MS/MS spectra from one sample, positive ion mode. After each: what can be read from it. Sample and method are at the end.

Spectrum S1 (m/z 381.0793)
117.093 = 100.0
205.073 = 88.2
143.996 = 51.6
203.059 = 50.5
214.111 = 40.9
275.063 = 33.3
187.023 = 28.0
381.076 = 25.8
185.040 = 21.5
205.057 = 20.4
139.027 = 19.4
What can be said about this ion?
Tentative formulas, best first: C11H18N4O9P+, score 0.13. Fragments with one fitting formula: 117.093 C6H13O2+. Eluted at 17 s. Energy setting: 20.

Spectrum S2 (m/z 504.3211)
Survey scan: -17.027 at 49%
375.172 = 100.0 = C21H28O4P+ (C8H19N lost)
376.161 = 33.1
319.111 = 31.2 = C17H20O4P+ (C12H27N lost)
431.237 = 29.6 = C25H36O4P+ (C4H11N lost)
263.052 = 23.7
487.291 = 20.2
376.186 = 12.6
432.249 = 9.1
263.040 = 7.1
320.109 = 6.6
488.292 = 6.2
264.040 = 4.3 = C12H11NO4P+
What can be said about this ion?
Tentative composition C29H47NO4P+. Eluted at 109 s. Energy setting: 20.
Candidates for C29H43O4P [M+NH4]+, with the chance of each: CC(C)(C)c1cc2c(c(C(C)(C)C)c1)OP(=O)(O)Oc1c(cc(C(C)(C)C)cc1C(C)(C)C)C2 0.49; not listed 0.51

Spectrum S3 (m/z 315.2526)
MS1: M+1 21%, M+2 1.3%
139.112 = 100.0 = C9H15O+ (C9H20O3 lost)
121.101 = 75.0 = C9H13+ (C9H22O4 lost)
185.112 = 28.2
185.122 = 28.1
101.059 = 26.0 = C5H9O2+
123.086 = 19.9
111.115 = 19.2
149.100 = 18.4
107.084 = 16.1
122.105 = 15.7
186.126 = 14.2
201.203 = 11.5
131.082 = 9.8
157.119 = 9.2
141.114 = 8.4
140.119 = 6.7
105.067 = 6.3
121.074 = 6.1
What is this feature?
Tentatively Dibutyl sebacate, CCCCOC(=O)CCCCCCCCC(=O)OCCCC or a related isomer (C18H34O4, [M+H]+). Likely class: Fatty Acyls. A better scan would help confirm this. Eluted at 137 s. Energy setting: 20.
Candidates for C18H34O4 [M+H]+, with the chance of each: Dibutyl sebacate, CCCCOC(=O)CCCCCCCCC(=O)OCCCC 0.20; bis(2-methylpropyl) decanedioate, CC(C)COC(=O)CCCCCCCCC(=O)OCC(C)C 0.07; 10-octoxy-10-oxodecanoic acid, CCCCCCCCOC(=O)CCCCCCCCC(=O)O 0.04; not listed 0.69

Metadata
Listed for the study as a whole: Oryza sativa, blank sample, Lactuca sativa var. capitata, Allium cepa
Instrument: Waters Xevo G2 Q-Tof
Run details: tissue: fruit storage parenchyma(fruit flesh); organism: Pyrus communis
Study: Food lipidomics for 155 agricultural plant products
